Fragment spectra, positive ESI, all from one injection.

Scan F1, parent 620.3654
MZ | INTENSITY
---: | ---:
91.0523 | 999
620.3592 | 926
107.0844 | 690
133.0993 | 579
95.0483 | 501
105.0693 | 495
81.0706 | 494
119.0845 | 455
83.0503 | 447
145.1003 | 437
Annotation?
Low-mass fragments fit 145.1003 C11H13+, 119.0845 C9H11+, 107.0844 C8H11+, 105.0693 C8H9+. Eluted at 155 s.

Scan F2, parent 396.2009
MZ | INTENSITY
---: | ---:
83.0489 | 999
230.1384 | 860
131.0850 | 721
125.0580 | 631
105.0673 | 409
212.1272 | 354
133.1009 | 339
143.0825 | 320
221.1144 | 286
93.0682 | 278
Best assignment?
Low-mass fragments fit 131.0850 C10H11+, 83.0489 C5H7O+. Eluted at 156 s.

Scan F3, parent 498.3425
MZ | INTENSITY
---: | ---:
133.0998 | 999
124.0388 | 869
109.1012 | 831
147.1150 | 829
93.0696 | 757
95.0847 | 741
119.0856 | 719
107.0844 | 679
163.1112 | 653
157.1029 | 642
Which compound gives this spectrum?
Best ion formula, uncertain: C27H48NO7+. Eluted at 157 s.
Fragment ions: 163.1112 C11H15O+ | 147.1150 C11H15+ | 124.0388 C6H6NO2+ | 119.0856 C9H11+ | 109.1012 C8H13+ | 107.0844 C8H11+ | 95.0847 C7H11+ | 93.0696 C7H9+

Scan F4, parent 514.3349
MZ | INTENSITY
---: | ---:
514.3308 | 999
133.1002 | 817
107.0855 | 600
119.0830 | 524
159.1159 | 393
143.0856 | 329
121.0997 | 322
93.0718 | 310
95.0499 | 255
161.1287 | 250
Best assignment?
Low-mass fragments fit 159.1159 C12H15+, 107.0855 C8H11+. Eluted at 157 s.

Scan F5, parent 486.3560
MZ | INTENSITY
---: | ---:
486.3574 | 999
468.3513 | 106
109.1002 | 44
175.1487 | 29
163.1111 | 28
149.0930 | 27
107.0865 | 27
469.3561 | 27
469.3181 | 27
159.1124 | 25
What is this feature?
Best ion formula, uncertain: C30H48NO4+. Eluted at 158 s.

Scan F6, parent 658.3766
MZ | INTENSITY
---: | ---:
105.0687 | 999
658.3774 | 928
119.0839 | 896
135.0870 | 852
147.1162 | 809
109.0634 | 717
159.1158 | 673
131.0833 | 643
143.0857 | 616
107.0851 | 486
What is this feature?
Low-mass fragments fit 159.1158 C12H15+, 147.1162 C11H15+, 107.0851 C8H11+, 105.0687 C8H9+. Eluted at 159 s.

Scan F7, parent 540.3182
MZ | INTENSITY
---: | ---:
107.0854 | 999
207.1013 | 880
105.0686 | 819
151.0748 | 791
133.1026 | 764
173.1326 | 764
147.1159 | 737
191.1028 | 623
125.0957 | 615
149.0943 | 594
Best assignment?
Best ion formula, uncertain: C28H46NO9+. A better scan would help confirm this. Eluted at 159 s.

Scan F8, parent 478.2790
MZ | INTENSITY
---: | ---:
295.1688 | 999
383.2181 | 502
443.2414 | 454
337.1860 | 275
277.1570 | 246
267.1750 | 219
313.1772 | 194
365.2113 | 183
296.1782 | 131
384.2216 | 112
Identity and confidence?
The ion is C26H40NO7+. Eluted at 164 s.

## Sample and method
Source: Euphorbia amygdaloides
Instrument: Maxis II q-TOF
Preparation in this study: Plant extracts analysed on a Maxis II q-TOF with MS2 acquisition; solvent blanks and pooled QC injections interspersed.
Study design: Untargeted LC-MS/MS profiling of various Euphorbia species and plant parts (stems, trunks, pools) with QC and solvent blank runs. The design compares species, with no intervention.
Data set: Various plant parts
